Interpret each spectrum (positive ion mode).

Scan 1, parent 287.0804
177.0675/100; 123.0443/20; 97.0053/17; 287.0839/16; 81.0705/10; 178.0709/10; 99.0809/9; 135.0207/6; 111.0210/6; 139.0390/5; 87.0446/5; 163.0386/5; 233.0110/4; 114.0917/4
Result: [M+H]+ of C9H20O6P2, probably CCC1(COP(C)(=O)OC)COP(C)(=O)OC1. Likely class: Organooxygen compounds. (p = 0.74). Elutes at 110 s.
Peaks: m/z 287.0839 precursor; m/z 177.0675 C7H14O3P+ (*CC1(CC)COP(C)(=O)OC1); m/z 163.0386 C9H7O3+; m/z 139.0390 C7H7O3+; m/z 135.0207 C4H8O3P+; m/z 123.0443 C7H7O2+; m/z 111.0210 C2H8O3P+; m/z 99.0809 C6H11O+; m/z 97.0053 CH6O3P+; m/z 87.0446 C4H7O2+; m/z 81.0705 C6H9+
Chance of each structure for C9H20O6P2 [M+H]+: CCC1(COP(C)(=O)OC)COP(C)(=O)OC1, p=74%; something else, p=26%

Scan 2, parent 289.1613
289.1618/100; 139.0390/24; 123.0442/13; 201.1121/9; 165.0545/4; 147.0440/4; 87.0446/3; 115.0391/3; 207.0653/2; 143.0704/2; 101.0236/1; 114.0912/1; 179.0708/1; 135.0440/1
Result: By mass alone: 87.0446 C4H7O2+. No formula scored well. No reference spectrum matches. Elutes at 113 s.

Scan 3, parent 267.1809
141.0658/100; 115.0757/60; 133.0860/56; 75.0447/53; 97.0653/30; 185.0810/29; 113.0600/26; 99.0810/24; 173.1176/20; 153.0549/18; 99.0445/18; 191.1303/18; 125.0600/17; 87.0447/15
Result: Tentative composition C12H27O6+. (p = 0.65). Elutes at 114 s.
Peaks: m/z 173.1176 C9H17O3+ (C3H10O3 lost); m/z 125.0600 C7H9O2+; m/z 115.0757 C6H11O2+; m/z 113.0600 C6H9O2+; m/z 99.0810 C6H11O+; m/z 99.0445 C5H7O2+; m/z 97.0653 C6H9O+; m/z 87.0447 C4H7O2+; m/z 75.0447 C3H7O2+

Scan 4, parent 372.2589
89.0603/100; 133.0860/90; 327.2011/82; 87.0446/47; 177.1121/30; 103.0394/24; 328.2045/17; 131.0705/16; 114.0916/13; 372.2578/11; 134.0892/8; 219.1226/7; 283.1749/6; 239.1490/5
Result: C16H38NO8+; most likely C16H34O8 as [M+NH4]+. No structure assigned. (p = 0.85). Elutes at 115 s.
Peaks: m/z 372.2578 precursor; m/z 327.2011 C14H31O8+ (C2H7N lost); m/z 283.1749 C12H27O7+ (C4H11NO lost); m/z 239.1490 C10H23O6+; m/z 177.1121 C8H17O4+; m/z 131.0705 C6H11O3+; m/z 103.0394 C4H7O3+; m/z 89.0603 C4H9O2+; m/z 87.0446 C4H7O2+
Chance of each structure for C16H34O8 [M+NH4]+: CCOCCOCCOCCOCCOCCOCCOCCO, p=30%; CCC(O)COCCOCCOCCOCCOCCOCCO, p=5%; something else, p=65%

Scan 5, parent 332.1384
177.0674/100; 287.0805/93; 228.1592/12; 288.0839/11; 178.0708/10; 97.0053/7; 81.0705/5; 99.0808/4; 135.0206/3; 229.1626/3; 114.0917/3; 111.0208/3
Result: Neutral losses: C2H7N to 287.0805. By mass alone: 81.0705 C6H9+. No formula scored well. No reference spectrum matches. Elutes at 116 s.

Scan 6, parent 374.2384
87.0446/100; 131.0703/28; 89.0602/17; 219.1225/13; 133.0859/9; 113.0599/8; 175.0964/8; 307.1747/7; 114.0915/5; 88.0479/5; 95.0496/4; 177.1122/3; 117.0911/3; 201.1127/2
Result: Tentative composition C15H36NO9+. (p = 0.66). Elutes at 117 s.
Peaks: m/z 307.1747 C14H27O7+ (CH9NO2 lost); m/z 175.0964 C8H15O4+; m/z 131.0703 C6H11O3+; m/z 113.0599 C6H9O2+; m/z 95.0496 C6H7O+; m/z 89.0602 C4H9O2+; m/z 87.0446 C4H7O2+
Chance of each structure for C15H32O9 [M+NH4]+: COC(O)COCCOCCOCCOCCOCCOCCO, p=41%; something else, p=59%

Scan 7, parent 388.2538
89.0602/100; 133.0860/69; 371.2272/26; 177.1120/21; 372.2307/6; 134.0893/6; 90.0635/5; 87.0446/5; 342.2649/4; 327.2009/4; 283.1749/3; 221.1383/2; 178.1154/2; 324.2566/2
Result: [M+NH4]+ of C16H34O9, probably Octaethylene glycol, OCCOCCOCCOCCOCCOCCOCCOCCO. Likely class: Organooxygen compounds. (p = 0.90). Elutes at 118 s.
Peaks: m/z 371.2272 C16H35O9+ (NH3 lost); m/z 177.1120 C8H17O4+ (*CCOCCOCCOCCO); m/z 89.0602 C4H9O2+ (*CCOCCO); m/z 87.0446 C4H7O2+
Chance of each structure for C16H34O9 [M+NH4]+: Octaethylene glycol, OCCOCCOCCOCCOCCOCCOCCOCCO, p=90%; something else, p=10%

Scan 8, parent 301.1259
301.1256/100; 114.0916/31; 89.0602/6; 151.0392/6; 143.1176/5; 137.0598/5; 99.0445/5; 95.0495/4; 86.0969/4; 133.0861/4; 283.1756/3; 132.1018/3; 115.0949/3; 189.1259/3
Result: By mass alone: 114.0916 C6H12NO+, 99.0445 C5H7O2+, 95.0495 C6H7O+, 89.0602 C4H9O2+, 86.0969 C5H12N+. No formula scored well. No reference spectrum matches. Elutes at 118 s.

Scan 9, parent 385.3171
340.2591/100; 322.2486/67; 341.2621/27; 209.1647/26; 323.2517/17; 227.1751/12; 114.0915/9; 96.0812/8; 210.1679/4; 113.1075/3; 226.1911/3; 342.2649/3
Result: Neutral losses: C2H7N to 340.2591. By mass alone: 114.0915 C6H12NO+, 96.0812 C6H10N+. Candidate ion formulas, none certain: C20H41N4O3+ 0.21. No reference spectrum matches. Elutes at 118 s.

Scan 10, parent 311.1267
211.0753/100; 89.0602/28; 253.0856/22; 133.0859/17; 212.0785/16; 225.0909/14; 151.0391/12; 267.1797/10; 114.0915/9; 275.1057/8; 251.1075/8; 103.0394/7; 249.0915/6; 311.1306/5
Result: By mass alone: 114.0915 C6H12NO+, 103.0394 C4H7O3+, 89.0602 C4H9O2+. Candidate ion formulas, none certain: C19H19O4+ 0.40; C11H23N2O6S+ 0.21. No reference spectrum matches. Elutes at 119 s.

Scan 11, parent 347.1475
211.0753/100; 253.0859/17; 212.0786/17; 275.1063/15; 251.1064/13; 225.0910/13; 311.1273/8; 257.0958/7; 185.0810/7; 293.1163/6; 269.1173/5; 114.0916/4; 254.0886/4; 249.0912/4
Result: Tentatively Oc1ccc2cc1-c1cc(ccc1O)CC(O)C(O)CC(O)C(O)C2 or a related isomer (C19H22O6, [M+H]+). (p = 0.51). Elutes at 120 s.
Peaks: m/z 311.1273 C19H19O4+ (2 H2O lost); m/z 275.1063 C19H15O2+ (H8O4 lost); m/z 269.1173 C17H17O3+ (C2H6O3 lost); m/z 257.0958 C19H13O+ (H10O5 lost); m/z 253.0859 C16H13O3+ (C3H10O3 lost); m/z 251.1064 C17H15O2+ (C2H8O4 lost); m/z 225.0910 C15H13O2+; m/z 211.0753 C14H11O2+; m/z 185.0810 C9H13O4+
Chance of each structure for C19H22O6 [M+H]+: Oc1ccc2cc1-c1cc(ccc1O)CC(O)C(O)CC(O)C(O)C2, p=35%; Oc1ccc2cc1-c1cc(ccc1O)CC(O)C(O)C(O)CC(O)C2, p=11%; something else, p=54%

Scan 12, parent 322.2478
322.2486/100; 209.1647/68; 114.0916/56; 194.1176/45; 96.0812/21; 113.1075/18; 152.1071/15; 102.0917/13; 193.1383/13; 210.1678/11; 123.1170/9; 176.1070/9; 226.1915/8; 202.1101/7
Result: Tentative composition C18H32N3O2+. A better scan would help confirm this. (p = 0.71). Elutes at 121 s.
Peaks: m/z 322.2486 precursor; m/z 226.1915 C12H24N3O+ (C6H8O lost); m/z 209.1647 C12H21N2O+; m/z 194.1176 C11H16NO2+; m/z 176.1070 C11H14NO+; m/z 152.1071 C9H14NO+; m/z 123.1170 C9H15+; m/z 114.0916 C6H12NO+; m/z 113.1075 C6H13N2+; m/z 102.0917 C5H12NO+; m/z 96.0812 C6H10N+

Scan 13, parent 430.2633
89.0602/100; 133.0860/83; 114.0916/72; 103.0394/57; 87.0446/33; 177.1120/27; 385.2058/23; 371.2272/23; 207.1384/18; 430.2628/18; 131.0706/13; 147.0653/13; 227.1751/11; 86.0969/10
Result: Tentative composition C18H40NO10+. (p = 0.82). Elutes at 121 s.
Peaks: m/z 430.2628 precursor; m/z 385.2058 C16H33O10+ (C2H7N lost); m/z 371.2272 C16H35O9+ (C2H5NO lost); m/z 207.1384 C13H19O2+; m/z 177.1120 C8H17O4+; m/z 147.0653 C6H11O4+; m/z 131.0706 C6H11O3+; m/z 103.0394 C4H7O3+; m/z 89.0602 C4H9O2+; m/z 87.0446 C4H7O2+

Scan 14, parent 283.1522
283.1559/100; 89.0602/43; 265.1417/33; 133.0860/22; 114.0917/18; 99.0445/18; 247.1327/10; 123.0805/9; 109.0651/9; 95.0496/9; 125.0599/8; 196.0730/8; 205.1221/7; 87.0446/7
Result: Tentative composition C15H23O5+. Another ion of the same compound would help confirm this. (p = 0.83). Elutes at 122 s.
Peaks: m/z 283.1559 precursor; m/z 247.1327 C15H19O3+ (2 H2O lost); m/z 205.1221 C13H17O2+ (C2H6O3 lost); m/z 196.0730 C10H12O4+•; m/z 125.0599 C7H9O2+; m/z 123.0805 C8H11O+; m/z 109.0651 C7H9O+; m/z 99.0445 C5H7O2+; m/z 95.0496 C6H7O+; m/z 89.0602 C4H9O2+; m/z 87.0446 C4H7O2+

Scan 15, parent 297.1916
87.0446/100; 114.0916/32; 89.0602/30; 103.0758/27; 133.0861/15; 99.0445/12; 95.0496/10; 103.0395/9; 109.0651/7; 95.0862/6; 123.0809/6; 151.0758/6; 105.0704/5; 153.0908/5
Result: Tentatively hexaethylene glycol monomethyl ether, COCCOCCOCCOCCOCCOCCO (C13H28O7, [M+H]+). (p = 0.57). Elutes at 123 s.
Peaks: m/z 153.0908 C9H13O2+; m/z 151.0758 C9H11O2+; m/z 123.0809 C8H11O+; m/z 109.0651 C7H9O+; m/z 105.0704 C8H9+; m/z 103.0758 C5H11O2+; m/z 103.0395 C4H7O3+; m/z 99.0445 C5H7O2+; m/z 95.0862 C7H11+; m/z 95.0496 C6H7O+; m/z 89.0602 C4H9O2+; m/z 87.0446 C4H7O2+
Chance of each structure for C13H28O7 [M+H]+: hexaethylene glycol monomethyl ether, COCCOCCOCCOCCOCCOCCO, p=57%; something else, p=43%

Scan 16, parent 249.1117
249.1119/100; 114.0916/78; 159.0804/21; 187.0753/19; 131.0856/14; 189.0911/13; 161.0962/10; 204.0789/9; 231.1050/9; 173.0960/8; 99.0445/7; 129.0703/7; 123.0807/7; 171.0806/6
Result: The ion is C14H17O4+. (p = 1.00). Elutes at 125 s.
Peaks: m/z 249.1119 precursor; m/z 204.0789 C12H12O3+•; m/z 189.0911 C12H13O2+ (C2H4O2 lost); m/z 187.0753 C12H11O2+ (C2H6O2 lost); m/z 173.0960 C12H13O+ (C2H4O3 lost); m/z 171.0806 C12H11O+ (C2H6O3 lost); m/z 161.0962 C11H13O+ (C3H4O3 lost); m/z 159.0804 C11H11O+ (C3H6O3 lost); m/z 131.0856 C10H11+; m/z 129.0703 C10H9+; m/z 123.0807 C8H11O+; m/z 99.0445 C5H7O2+

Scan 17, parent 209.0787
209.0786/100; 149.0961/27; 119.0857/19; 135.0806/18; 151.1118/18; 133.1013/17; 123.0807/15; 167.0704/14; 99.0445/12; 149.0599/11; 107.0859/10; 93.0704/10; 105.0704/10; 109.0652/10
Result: By mass alone: 123.0807 C8H11O+, 109.0652 C7H9O+, 107.0859 C8H11+, 99.0445 C5H7O2+, 93.0704 C7H9+. No formula scored well. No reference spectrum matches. Elutes at 125 s.

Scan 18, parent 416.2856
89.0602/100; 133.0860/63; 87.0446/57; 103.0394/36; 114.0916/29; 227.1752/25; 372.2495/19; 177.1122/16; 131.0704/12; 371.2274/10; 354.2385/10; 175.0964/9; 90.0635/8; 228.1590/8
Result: Tentative composition C18H42NO9+. Likely class: Organooxygen compounds. (p = 0.76). Elutes at 126 s.
Peaks: m/z 371.2274 C16H35O9+ (C2H7N lost); m/z 228.1590 C12H22NO3+; m/z 177.1122 C8H17O4+; m/z 175.0964 C8H15O4+; m/z 131.0704 C6H11O3+; m/z 103.0394 C4H7O3+; m/z 89.0602 C4H9O2+; m/z 87.0446 C4H7O2+

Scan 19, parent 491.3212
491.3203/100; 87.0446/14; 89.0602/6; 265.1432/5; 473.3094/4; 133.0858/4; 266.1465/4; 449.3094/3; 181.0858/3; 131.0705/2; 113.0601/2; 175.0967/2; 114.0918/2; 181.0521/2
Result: By mass alone: 131.0705 C6H11O3+, 114.0918 C6H12NO+, 113.0601 C6H9O2+, 89.0602 C4H9O2+, 87.0446 C4H7O2+. No formula scored well. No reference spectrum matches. Elutes at 128 s.

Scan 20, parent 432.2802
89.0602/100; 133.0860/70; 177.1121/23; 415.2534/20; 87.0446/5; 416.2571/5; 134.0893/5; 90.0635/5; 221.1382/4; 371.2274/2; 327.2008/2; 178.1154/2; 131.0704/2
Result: [M+NH4]+ of C18H38O10, probably Nonaethylene glycol, OCCOCCOCCOCCOCCOCCOCCOCCOCCO. Likely class: Organooxygen compounds. (p = 0.88). Elutes at 128 s.
Peaks: m/z 415.2534 C18H39O10+ (NH3 lost); m/z 221.1382 C10H21O5+ (*CCOCCOCCOCCOCCO); m/z 177.1121 C8H17O4+ (*CCOCCOCCOCCO); m/z 89.0602 C4H9O2+ (*CCOCCO); m/z 87.0446 C4H7O2+
Chance of each structure for C18H38O10 [M+NH4]+: Nonaethylene glycol, OCCOCCOCCOCCOCCOCCOCCOCCOCCO, p=88%; something else, p=12%

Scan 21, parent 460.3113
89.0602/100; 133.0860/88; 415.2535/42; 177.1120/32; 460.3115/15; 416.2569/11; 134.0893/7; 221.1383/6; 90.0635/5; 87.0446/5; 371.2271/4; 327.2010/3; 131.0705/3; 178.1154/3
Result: Tentatively PEG-10EO, CCOCCOCCOCCOCCOCCOCCOCCOCCOCCO (C20H42O10, [M+NH4]+). Likely class: Organooxygen compounds. (p = 0.55). Elutes at 128 s.
Peaks: m/z 460.3115 precursor; m/z 415.2535 C18H39O10+ (C2H7N lost); m/z 221.1383 C10H21O5+; m/z 177.1120 C8H17O4+; m/z 89.0602 C4H9O2+; m/z 87.0446 C4H7O2+
Chance of each structure for C20H42O10 [M+NH4]+: PEG-10EO, CCOCCOCCOCCOCCOCCOCCOCCOCCOCCO, p=55%; something else, p=45%

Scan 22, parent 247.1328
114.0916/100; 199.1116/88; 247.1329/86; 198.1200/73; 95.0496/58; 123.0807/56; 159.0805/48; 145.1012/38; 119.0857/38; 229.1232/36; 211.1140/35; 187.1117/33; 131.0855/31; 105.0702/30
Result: The ion is C15H19O3+. (p = 0.99). Elutes at 130 s.
Peaks: m/z 247.1329 precursor; m/z 229.1232 C15H17O2+ (H2O lost); m/z 199.1116 C14H15O+ (CH4O2 lost); m/z 187.1117 C13H15O+ (C2H4O2 lost); m/z 159.0805 C11H11O+ (C4H8O2 lost); m/z 145.1012 C11H13+; m/z 131.0855 C10H11+; m/z 123.0807 C8H11O+; m/z 119.0857 C9H11+; m/z 105.0702 C8H9+; m/z 95.0496 C6H7O+

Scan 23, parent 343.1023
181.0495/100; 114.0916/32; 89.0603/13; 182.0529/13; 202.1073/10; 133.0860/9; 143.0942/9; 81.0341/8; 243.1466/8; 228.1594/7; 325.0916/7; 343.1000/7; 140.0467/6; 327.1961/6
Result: Tentatively COc1cc(C(=O)OCC2OC(O)C(O)C(O)C2O)cc(OC)c1O or a related isomer (C15H20O10, [M+H-H2O]+). (p = 0.51). Elutes at 130 s.
Peaks: m/z 343.1000 precursor; m/z 325.0916 C15H17O8+ (H2O lost); m/z 181.0495 C9H9O4+; m/z 89.0603 C4H9O2+; m/z 81.0341 C5H5O+
Chance of each structure for C15H20O10 [M+H-H2O]+: COc1cc(C(=O)OCC2OC(O)C(O)C(O)C2O)cc(OC)c1O, p=38%; Benzoic acid + 1O, 2MeO, O-Hex, COc1cc(C(=O)OC2OC(CO)C(O)C(O)C2O)cc(OC)c1O, p=9%; something else, p=53%

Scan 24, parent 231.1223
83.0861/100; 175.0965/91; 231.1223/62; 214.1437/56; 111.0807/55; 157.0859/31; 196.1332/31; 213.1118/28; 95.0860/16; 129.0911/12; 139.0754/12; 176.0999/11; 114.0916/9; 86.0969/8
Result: The ion is C11H19O5+. A better scan would help confirm this. (p = 0.97). Elutes at 130 s.
Peaks: m/z 231.1223 precursor; m/z 213.1118 C11H17O4+ (H2O lost); m/z 175.0965 C8H15O4+ (C3H4O lost); m/z 157.0859 C8H13O3+ (C3H6O2 lost); m/z 139.0754 C8H11O2+ (C3H8O3 lost); m/z 129.0911 C7H13O2+; m/z 111.0807 C7H11O+; m/z 95.0860 C7H11+; m/z 83.0861 C6H11+
Chance of each structure for C11H18O5 [M+H]+: 8-(oxiran-2-ylmethoxy)-8-oxooctanoic acid, O=C(O)CCCCCCC(=O)OCC1CO1, p=22%; O=C1CCCCCCC(=O)OC(CO)CO1 (in silico), p=3%; something else, p=75%

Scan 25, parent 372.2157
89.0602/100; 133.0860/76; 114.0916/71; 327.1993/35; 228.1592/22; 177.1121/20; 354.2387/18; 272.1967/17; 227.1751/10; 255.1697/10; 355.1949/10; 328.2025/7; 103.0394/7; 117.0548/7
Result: By mass alone: 117.0548 C5H9O3+, 114.0916 C6H12NO+, 103.0394 C4H7O3+, 89.0602 C4H9O2+. No formula scored well. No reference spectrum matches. Elutes at 133 s.

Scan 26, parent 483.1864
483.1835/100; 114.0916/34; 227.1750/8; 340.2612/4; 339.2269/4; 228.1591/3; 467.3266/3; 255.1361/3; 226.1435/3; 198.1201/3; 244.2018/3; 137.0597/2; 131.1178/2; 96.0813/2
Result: By mass alone: 114.0916 C6H12NO+, 96.0813 C6H10N+. No formula scored well. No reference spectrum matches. Elutes at 133 s.

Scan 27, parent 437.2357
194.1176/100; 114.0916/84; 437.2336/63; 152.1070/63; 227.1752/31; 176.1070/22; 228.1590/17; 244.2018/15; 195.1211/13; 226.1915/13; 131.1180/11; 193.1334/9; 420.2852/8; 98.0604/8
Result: By mass alone: 114.0916 C6H12NO+, 98.0604 C5H8NO+. No formula scored well. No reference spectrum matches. Elutes at 134 s.

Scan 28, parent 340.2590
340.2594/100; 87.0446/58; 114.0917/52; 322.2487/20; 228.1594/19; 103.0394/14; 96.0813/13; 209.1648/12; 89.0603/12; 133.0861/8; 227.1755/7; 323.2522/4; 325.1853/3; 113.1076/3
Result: Tentative composition C18H34N3O3+. (p = 0.87). Elutes at 135 s.
Peaks: m/z 340.2594 precursor; m/z 322.2487 C18H32N3O2+ (H2O lost); m/z 228.1594 C12H22NO3+; m/z 227.1755 C12H23N2O2+; m/z 209.1648 C12H21N2O+; m/z 114.0917 C6H12NO+; m/z 113.1076 C6H13N2+; m/z 103.0394 C4H7O3+; m/z 96.0813 C6H10N+; m/z 87.0446 C4H7O2+

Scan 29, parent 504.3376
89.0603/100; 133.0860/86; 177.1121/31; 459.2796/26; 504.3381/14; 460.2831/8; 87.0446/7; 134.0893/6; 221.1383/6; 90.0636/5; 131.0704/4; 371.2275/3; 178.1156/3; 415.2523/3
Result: Tentatively CCOCCOCCOCCOCCOCCOCCOCCOCCOCCOCCO (C22H46O11, [M+NH4]+). Likely class: Organooxygen compounds. (p = 0.64). Elutes at 135 s.
Peaks: m/z 504.3381 precursor; m/z 459.2796 C20H43O11+ (C2H7N lost); m/z 221.1383 C10H21O5+; m/z 177.1121 C8H17O4+; m/z 89.0603 C4H9O2+; m/z 87.0446 C4H7O2+
Chance of each structure for C22H46O11 [M+NH4]+: CCOCCOCCOCCOCCOCCOCCOCCOCCOCCOCCO, p=64%; OCCOCCOCCOCCOCCCCOCCOCCOCCOCCOCCO, p=3%; something else, p=33%

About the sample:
Source given for the study: environmental samples
MS platform: Q Exactive
Study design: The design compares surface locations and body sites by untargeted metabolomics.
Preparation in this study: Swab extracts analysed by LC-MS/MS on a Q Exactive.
Material: car surface swab
Study: MS Human habitat Group 3
Repository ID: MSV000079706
